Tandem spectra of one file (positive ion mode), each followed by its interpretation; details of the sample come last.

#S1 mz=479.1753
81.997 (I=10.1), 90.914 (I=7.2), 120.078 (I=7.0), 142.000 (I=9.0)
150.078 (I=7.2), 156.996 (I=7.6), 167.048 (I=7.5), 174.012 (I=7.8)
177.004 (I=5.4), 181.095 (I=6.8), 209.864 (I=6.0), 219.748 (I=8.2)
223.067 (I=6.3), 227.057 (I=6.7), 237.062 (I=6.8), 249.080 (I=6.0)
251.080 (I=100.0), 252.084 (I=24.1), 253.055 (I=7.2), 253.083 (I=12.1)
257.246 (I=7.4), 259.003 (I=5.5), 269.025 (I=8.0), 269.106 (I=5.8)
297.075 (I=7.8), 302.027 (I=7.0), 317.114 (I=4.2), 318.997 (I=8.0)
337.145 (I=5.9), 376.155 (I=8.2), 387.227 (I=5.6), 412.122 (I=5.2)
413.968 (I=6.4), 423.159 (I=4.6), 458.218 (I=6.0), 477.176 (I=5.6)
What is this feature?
Ion C20H32N4NaO4S2+, likely [2M+Na]+ of C10H16N2O2S; structure open. This ion alone may not settle the call. Confidence 0.74. Retention 2.6 min.
Annotated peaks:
387.227 C20H32N2NaO4+

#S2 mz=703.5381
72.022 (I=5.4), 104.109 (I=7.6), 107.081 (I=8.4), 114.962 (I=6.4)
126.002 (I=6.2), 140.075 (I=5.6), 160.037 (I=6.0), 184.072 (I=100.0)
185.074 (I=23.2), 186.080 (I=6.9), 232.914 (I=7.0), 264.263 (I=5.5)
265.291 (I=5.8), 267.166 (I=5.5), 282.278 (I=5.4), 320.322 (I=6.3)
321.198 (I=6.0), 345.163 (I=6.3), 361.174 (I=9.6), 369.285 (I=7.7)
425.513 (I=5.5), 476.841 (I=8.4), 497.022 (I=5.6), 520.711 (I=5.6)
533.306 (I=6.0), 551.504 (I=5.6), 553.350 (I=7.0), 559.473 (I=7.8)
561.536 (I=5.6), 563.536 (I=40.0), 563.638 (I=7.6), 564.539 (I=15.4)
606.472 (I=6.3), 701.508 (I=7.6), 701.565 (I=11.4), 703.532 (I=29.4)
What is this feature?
Ion C38H76N2O7P+, likely [M+H]+ of C38H75N2O7P; structure open. A better scan would help confirm this. Confidence 0.71. Retention 11.4 min.
Annotated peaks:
107.081 C3H11N2O2+
160.037 C2H11NO5P+
184.072 C5H15NO4P+
265.291 C19H37+
282.278 C18H36NO+
369.285 C17H42N2O4P+
703.532 precursor

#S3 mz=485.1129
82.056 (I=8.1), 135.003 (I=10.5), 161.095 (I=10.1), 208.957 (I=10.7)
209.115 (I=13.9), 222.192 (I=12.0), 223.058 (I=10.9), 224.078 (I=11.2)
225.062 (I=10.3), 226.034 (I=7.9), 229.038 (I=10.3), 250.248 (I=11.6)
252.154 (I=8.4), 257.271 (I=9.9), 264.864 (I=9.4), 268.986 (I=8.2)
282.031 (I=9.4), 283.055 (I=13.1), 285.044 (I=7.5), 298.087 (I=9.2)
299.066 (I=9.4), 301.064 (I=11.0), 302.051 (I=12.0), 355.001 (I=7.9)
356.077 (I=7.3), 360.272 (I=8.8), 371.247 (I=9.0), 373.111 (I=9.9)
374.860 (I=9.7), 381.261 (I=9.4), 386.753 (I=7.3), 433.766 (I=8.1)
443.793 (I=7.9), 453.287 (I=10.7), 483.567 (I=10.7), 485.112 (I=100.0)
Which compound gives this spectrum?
Tentative composition C23H21F3N2NaO3S+. This ion alone may not settle the call. Retention 11.5 min.

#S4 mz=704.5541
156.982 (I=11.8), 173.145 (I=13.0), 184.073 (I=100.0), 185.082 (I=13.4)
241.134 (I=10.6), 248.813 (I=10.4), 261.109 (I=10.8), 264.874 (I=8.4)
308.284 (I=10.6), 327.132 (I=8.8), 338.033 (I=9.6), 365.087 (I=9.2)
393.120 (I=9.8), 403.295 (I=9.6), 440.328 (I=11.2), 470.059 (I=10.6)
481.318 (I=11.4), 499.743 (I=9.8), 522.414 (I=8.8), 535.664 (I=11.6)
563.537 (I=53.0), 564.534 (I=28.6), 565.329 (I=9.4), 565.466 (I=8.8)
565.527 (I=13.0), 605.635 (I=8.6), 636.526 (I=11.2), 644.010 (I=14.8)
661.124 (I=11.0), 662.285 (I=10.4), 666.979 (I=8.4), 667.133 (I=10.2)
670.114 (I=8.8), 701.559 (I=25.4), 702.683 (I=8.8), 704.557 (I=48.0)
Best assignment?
Neutral losses: C2H8NO4P to 563.537. Candidate ion formulas, none certain: C39H79NO7P+, score 0.09. Retention 11.5 min.

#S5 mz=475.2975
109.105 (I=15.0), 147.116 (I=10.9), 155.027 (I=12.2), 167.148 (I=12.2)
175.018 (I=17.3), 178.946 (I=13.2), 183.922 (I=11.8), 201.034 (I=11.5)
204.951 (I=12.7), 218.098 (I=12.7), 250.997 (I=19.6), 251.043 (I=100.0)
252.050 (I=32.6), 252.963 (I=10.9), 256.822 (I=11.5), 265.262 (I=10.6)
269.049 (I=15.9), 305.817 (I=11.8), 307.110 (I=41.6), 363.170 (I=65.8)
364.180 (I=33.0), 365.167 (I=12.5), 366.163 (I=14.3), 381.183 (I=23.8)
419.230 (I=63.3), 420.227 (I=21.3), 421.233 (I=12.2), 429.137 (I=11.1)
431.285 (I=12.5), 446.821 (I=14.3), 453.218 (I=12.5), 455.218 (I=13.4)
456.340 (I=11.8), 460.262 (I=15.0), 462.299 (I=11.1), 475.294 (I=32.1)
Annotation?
Neutral losses: C4H8 to 419.230. Candidate ion formulas, none certain: C30H39N2O3+, score 0.19. Retention 12.0 min.

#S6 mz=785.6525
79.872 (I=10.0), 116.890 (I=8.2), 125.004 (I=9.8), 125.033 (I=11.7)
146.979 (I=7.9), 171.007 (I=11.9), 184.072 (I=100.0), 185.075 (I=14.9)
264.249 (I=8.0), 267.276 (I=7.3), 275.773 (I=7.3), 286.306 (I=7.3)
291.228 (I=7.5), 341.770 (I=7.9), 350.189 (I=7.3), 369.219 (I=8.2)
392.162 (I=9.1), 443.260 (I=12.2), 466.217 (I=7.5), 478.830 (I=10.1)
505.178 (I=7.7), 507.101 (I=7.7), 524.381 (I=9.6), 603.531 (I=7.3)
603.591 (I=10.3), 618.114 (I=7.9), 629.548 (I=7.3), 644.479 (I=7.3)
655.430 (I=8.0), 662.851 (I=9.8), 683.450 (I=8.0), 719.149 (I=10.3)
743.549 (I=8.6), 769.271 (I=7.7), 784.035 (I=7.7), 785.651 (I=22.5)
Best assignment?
Ion C45H90N2O6P+, likely [M+H]+ of C45H89N2O6P; structure open. Confidence 0.77. Retention 12.1 min.
Annotated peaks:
125.033 C5H5N2O2+
184.072 C5H15NO4P+
267.276 C17H35N2+
785.651 precursor

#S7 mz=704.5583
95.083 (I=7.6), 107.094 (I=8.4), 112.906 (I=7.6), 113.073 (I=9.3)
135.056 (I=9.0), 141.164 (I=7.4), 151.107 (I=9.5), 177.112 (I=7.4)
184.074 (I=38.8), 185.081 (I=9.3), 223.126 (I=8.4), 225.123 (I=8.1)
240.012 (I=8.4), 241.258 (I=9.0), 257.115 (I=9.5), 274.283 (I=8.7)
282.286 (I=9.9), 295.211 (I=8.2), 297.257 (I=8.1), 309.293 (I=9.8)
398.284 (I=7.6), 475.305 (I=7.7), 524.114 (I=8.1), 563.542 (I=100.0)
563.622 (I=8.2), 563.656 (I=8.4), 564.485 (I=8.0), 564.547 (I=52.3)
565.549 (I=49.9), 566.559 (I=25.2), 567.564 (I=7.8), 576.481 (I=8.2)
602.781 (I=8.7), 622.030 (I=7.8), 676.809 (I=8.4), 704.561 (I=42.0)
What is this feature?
Tentative composition C39H79NO7P+. Class: Glycerophospholipids. Confidence 0.58. Retention 13.0 min.
Annotated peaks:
141.164 C10H21+
185.081 C9H13O4+
225.123 C9H22O4P+
297.257 C22H33+
563.542 C37H71O3+
704.561 precursor

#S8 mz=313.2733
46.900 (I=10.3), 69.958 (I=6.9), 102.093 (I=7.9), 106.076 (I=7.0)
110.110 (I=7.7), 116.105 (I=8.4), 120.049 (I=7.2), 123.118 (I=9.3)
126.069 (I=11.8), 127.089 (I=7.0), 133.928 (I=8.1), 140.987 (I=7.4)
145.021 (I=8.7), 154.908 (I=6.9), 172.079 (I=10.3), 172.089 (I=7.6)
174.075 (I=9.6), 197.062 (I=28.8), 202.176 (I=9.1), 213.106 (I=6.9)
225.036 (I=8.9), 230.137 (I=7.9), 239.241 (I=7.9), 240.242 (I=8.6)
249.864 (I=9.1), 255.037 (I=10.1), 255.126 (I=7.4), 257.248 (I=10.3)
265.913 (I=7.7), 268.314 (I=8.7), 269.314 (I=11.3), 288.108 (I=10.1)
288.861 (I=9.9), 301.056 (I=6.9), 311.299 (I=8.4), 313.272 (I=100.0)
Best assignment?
Low-mass fragments fit 123.118 C9H15+, 102.093 C5H12NO+. Retention 13.3 min.

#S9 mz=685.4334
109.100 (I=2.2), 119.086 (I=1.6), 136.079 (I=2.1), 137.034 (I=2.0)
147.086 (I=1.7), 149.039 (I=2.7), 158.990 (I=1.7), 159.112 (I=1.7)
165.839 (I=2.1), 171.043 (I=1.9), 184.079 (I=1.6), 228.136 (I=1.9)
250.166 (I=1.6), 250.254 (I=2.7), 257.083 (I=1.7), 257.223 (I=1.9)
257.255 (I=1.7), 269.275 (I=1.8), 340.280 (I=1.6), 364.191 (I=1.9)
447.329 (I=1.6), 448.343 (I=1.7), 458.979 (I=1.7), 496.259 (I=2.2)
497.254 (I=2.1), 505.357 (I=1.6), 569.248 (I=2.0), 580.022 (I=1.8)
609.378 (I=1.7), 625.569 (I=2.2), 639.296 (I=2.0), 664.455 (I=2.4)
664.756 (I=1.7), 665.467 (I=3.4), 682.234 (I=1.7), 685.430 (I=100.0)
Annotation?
Tentative composition C42H63NaO4P+. This ion alone may not settle the call. Retention 13.8 min.

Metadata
Source given for the study: mixed oral bacterial isolates
Instrument: maXis
Sample metadata: material: biofilm extract; medium: SHI medium with sucrose
Study: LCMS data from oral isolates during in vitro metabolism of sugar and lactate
